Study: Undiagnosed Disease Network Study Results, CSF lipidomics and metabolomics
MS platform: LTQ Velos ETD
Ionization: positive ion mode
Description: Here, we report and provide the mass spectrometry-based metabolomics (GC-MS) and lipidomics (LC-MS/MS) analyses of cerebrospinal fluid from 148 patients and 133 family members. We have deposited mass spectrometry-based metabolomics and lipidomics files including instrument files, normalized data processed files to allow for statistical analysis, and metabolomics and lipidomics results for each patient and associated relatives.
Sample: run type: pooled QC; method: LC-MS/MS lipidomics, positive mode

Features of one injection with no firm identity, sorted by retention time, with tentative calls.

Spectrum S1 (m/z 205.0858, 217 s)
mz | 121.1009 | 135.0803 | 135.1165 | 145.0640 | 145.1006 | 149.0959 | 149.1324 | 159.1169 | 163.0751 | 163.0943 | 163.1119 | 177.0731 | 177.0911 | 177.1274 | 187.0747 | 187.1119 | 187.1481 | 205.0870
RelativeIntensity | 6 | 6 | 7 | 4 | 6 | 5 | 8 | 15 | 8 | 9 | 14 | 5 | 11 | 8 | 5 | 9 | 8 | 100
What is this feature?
Tentative composition C12H13O3+. A better scan would help confirm this.

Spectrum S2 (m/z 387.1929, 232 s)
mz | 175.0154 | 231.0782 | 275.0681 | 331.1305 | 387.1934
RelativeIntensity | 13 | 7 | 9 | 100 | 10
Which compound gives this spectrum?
Losses from the precursor: C4H8 to 331.1305. Formula candidates: C19H32O6P+ (score 0.40, explains 100%); C21H27N2O5+ (score 0.14, explains 100%). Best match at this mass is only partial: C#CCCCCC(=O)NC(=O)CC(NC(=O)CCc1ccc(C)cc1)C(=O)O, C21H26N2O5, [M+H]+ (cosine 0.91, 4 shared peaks).

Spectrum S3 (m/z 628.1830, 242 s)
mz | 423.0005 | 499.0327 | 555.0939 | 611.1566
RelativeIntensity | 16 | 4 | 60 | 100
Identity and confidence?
Losses from the precursor: NH3 to 611.1566. Formula candidates: C22H34N3O18+ (score 0.54, explains 100%); C34H30NO11+ (score 0.25, explains 100%). Under C22H34N3O18+: main product ions: 611.1566 C22H31N2O18+, 555.0939 C18H23N2O18+, 499.0327 C14H15N2O18+, 423.0005 C8H11N2O18+.

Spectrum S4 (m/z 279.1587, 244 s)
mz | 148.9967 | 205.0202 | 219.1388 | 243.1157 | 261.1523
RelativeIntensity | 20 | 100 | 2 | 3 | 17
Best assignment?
The ion is C16H23O4+. A better scan would help confirm this. Some main peaks are unassigned, so the spectrum may be mixed.

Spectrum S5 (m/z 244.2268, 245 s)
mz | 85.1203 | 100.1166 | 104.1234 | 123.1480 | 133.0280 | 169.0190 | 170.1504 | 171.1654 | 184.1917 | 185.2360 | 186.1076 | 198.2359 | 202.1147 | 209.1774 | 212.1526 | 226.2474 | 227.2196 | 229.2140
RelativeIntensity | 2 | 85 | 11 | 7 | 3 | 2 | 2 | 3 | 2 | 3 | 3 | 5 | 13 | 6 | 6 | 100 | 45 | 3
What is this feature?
Tentative composition C14H30NO2+. Some main peaks are unassigned, so the spectrum may be mixed.

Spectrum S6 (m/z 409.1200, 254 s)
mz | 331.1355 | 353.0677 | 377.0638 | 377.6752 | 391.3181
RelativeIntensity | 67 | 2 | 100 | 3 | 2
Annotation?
Reads as metal adduct ion. A better scan would help confirm this.

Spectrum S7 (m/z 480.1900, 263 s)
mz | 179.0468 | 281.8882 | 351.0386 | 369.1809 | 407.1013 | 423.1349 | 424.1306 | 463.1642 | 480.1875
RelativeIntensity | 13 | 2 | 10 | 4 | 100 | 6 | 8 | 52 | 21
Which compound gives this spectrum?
Losses from the precursor: NH3 to 463.1642. Formula candidates: C27H27N3NaO4+ (score 0.24, explains 78%).

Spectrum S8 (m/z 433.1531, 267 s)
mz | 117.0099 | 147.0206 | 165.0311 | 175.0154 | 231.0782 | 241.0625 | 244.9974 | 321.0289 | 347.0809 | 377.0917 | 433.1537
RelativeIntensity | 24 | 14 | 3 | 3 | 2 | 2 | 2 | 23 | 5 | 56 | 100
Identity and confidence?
Tentative composition C19H31O7P2+.
Possible structures for C19H30O7P2 [M+H]+ (probability): CC(C)(C)c1ccc(OP2(=O)OCC3(COP(=O)(O)C3)CO2)c(C(C)(C)C)c1 (in silico) 0.16 | not listed 0.84
Peak assignments: 147.0206 C5H8O3P+ | 165.0311 C5H10O4P+ | 175.0154 C6H8O4P+ | 241.0625 C11H14O4P+ loss of C8H17O3P | 244.9974 C5H11O7P2+ loss of C14H20 | 321.0289 C11H15O7P2+ loss of C8H16 | 347.0809 C14H21O6P2+ loss of C5H10O | 377.0917 C15H23O7P2+ loss of C4H8 | 433.1537 C19H31O7P2+ (precursor)

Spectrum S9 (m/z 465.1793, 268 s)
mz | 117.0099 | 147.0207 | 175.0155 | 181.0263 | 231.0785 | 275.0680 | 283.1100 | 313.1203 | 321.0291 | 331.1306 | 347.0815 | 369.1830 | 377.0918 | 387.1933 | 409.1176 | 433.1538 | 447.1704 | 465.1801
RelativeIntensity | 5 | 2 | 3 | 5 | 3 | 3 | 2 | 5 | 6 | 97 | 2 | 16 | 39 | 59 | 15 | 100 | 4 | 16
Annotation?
Losses from the precursor: CH4O to 433.1538, C4H8 to 409.1176.

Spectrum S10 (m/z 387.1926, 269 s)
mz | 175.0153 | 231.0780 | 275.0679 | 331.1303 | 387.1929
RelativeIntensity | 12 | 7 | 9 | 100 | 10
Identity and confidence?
Losses from the precursor: C4H8 to 331.1303. Formula candidates: C19H32O6P+ (score 0.36, explains 100%); C21H27N2O5+ (score 0.24, explains 100%). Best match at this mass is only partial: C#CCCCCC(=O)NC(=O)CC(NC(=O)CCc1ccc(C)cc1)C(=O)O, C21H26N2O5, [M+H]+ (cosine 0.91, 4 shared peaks).

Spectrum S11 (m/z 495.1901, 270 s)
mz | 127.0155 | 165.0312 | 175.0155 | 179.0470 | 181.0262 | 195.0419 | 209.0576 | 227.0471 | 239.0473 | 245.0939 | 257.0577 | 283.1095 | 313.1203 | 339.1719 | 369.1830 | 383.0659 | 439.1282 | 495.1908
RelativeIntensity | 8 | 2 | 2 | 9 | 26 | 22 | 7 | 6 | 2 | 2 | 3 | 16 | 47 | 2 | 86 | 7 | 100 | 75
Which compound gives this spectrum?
Losses from the precursor: C4H8 to 439.1282. Formula candidates: C21H37O9P2+ (score 0.20, explains 100%).

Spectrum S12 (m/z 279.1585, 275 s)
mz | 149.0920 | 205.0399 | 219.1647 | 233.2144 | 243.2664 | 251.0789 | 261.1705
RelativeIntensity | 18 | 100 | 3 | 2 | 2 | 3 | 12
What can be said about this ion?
The ion is C16H23O4+. A better scan would help confirm this. Some main peaks are unassigned, so the spectrum may be mixed.

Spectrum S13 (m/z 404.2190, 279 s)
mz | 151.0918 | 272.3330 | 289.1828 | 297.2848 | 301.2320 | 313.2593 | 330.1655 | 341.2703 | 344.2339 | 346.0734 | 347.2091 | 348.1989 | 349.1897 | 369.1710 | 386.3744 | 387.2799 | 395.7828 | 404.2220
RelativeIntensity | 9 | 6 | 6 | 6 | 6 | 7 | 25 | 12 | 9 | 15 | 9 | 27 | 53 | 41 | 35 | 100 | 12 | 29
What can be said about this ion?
Tentative composition C22H26N7O+. A better scan would help confirm this. Some main peaks are unassigned, so the spectrum may be mixed.

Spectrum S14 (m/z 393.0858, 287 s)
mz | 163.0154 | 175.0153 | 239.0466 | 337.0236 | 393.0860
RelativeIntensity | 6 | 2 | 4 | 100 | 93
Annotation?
Losses from the precursor: C4H8 to 337.0236. Formula candidates: C16H17N4O6S+ (score 0.12, explains 100%).

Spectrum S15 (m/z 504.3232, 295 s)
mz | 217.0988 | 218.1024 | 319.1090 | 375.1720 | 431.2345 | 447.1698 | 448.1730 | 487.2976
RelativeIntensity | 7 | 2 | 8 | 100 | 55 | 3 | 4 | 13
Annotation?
Tentatively CC(C)(C)c1cc2c(c(C(C)(C)C)c1)OP(=O)(O)Oc1c(cc(C(C)(C)C)cc1C(C)(C)C)C2 (C29H43O4P, [M+NH4]+).
Possible structures for C29H43O4P [M+NH4]+ (probability): CC(C)(C)c1cc2c(c(C(C)(C)C)c1)OP(=O)(O)Oc1c(cc(C(C)(C)C)cc1C(C)(C)C)C2 0.61 | not listed 0.39
Peak assignments: 217.0988 C10H18O3P+ | 319.1090 C17H20O4P+ loss of C12H27N | 375.1720 C21H28O4P+ loss of C8H19N | 431.2345 C25H36O4P+ loss of C4H11N | 487.2976 C29H44O4P+ loss of NH3

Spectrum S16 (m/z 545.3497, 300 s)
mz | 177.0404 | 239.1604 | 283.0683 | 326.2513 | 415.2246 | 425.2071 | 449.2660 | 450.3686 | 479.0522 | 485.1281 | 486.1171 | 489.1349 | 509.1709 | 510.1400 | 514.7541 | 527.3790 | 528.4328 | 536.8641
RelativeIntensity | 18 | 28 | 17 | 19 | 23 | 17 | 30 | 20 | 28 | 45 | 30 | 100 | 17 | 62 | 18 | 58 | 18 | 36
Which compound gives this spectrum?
Tentative composition C31H50N2O4P+. This ion alone may not settle the call. Some main peaks are unassigned, so the spectrum may be mixed.

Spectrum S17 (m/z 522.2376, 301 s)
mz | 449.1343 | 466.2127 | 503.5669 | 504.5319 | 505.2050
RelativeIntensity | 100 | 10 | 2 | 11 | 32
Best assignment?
Tentative composition C32H32N3O4+. A better scan would help confirm this.

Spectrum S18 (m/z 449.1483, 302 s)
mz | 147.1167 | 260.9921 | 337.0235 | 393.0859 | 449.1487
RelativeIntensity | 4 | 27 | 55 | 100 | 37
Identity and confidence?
Losses from the precursor: C4H8 to 393.0859. Formula candidates: C21H26N2O7P+ (score 0.14, explains 100%).

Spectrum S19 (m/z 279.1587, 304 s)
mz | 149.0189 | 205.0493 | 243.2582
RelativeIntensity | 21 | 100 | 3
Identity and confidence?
The ion is C16H23O4+. A better scan would help confirm this. Some main peaks are unassigned, so the spectrum may be mixed.

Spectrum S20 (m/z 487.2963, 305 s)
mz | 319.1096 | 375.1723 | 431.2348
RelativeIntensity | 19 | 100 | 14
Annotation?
Tentatively CC(C)(C)c1cc2c(c(C(C)(C)C)c1)OP(=O)(O)Oc1c(cc(C(C)(C)C)cc1C(C)(C)C)C2 (C29H43O4P, [M+H]+). Likely class: Organic phosphoric acids and derivatives.
Possible structures for C29H43O4P [M+H]+ (probability): CC(C)(C)c1cc2c(c(C(C)(C)C)c1)OP(=O)(O)Oc1c(cc(C(C)(C)C)cc1C(C)(C)C)C2 0.54 | CC(C)(C)c1ccc2c(C(C)(C)C)c1Cc1c(C(C)(C)C)ccc(c1C(C)(C)C)OP(=O)(O)O2 0.04 | COP1(=O)Oc2c(cc(C(C)(C)C)cc2C(C)(C)C)-c2cc(C(C)(C)C)cc(C(C)(C)C)c2O1 0.04 | CC(C)(C)c1cc2c(c(C(C)(C)C)c1)Cc1c(cc(C(C)(C)C)cc1C(C)(C)C)OP(=O)(O)O2 0.04 | not listed 0.34
Peak assignments: 319.1096 C17H20O4P+ loss of C12H24 | 375.1723 C21H28O4P+ loss of C8H16 | 431.2348 C25H36O4P+ loss of C4H8

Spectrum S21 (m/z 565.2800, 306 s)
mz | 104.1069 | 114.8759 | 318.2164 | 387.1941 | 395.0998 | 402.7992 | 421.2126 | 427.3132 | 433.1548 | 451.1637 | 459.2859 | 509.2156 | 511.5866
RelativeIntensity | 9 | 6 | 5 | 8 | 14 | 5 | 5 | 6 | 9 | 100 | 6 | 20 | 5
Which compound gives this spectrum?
Losses from the precursor: C4H8 to 509.2156. Low-mass fragments fit 104.1069 C5H14NO+.

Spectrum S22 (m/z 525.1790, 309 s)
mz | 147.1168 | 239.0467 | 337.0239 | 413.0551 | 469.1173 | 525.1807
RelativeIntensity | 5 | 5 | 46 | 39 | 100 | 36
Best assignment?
Tentative composition C25H35O8P2+.
Possible structures for C25H34O8P2 [M+H]+ (probability): CC(C)(C)c1ccc(OP2(=O)OCC3(COP(=O)(Oc4ccccc4)OC3)CO2)c(C(C)(C)C)c1 (in silico) 0.13 | not listed 0.87
Peak assignments: 147.1168 C11H15+ | 337.0239 C11H15O8P2+ loss of C14H20 | 413.0551 C17H19O8P2+ loss of C8H16 | 469.1173 C21H27O8P2+ loss of C4H8 | 525.1807 C25H35O8P2+ (precursor)

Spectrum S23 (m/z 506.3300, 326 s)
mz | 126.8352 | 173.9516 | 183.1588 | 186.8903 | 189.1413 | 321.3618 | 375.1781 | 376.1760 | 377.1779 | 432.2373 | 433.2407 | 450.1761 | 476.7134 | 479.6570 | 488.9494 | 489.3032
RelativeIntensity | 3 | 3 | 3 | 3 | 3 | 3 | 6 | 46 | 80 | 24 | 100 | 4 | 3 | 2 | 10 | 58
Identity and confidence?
Losses from the precursor: NH3 to 489.3032.

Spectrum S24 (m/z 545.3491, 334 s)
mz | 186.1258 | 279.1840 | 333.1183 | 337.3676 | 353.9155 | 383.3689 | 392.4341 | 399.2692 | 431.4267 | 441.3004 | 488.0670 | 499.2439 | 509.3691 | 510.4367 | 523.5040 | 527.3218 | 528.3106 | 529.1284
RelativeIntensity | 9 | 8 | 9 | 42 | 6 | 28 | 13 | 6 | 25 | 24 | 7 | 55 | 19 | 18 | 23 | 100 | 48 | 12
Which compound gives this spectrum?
Tentative composition C31H50N2O4P+. This ion alone may not settle the call. Some main peaks are unassigned, so the spectrum may be mixed.

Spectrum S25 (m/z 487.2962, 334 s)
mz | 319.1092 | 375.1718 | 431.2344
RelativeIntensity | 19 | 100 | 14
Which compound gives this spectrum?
Tentatively CC(C)(C)c1cc2c(c(C(C)(C)C)c1)OP(=O)(O)Oc1c(cc(C(C)(C)C)cc1C(C)(C)C)C2 (C29H43O4P, [M+H]+).
Possible structures for C29H43O4P [M+H]+ (probability): CC(C)(C)c1cc2c(c(C(C)(C)C)c1)OP(=O)(O)Oc1c(cc(C(C)(C)C)cc1C(C)(C)C)C2 0.54 | CC(C)(C)c1ccc2c(C(C)(C)C)c1Cc1c(C(C)(C)C)ccc(c1C(C)(C)C)OP(=O)(O)O2 0.04 | COP1(=O)Oc2c(cc(C(C)(C)C)cc2C(C)(C)C)-c2cc(C(C)(C)C)cc(C(C)(C)C)c2O1 0.04 | CC(C)(C)c1cc2c(c(C(C)(C)C)c1)Cc1c(cc(C(C)(C)C)cc1C(C)(C)C)OP(=O)(O)O2 0.04 | not listed 0.34
Peak assignments: 319.1092 C17H20O4P+ loss of C12H24 | 375.1718 C21H28O4P+ loss of C8H16 | 431.2344 C25H36O4P+ loss of C4H8
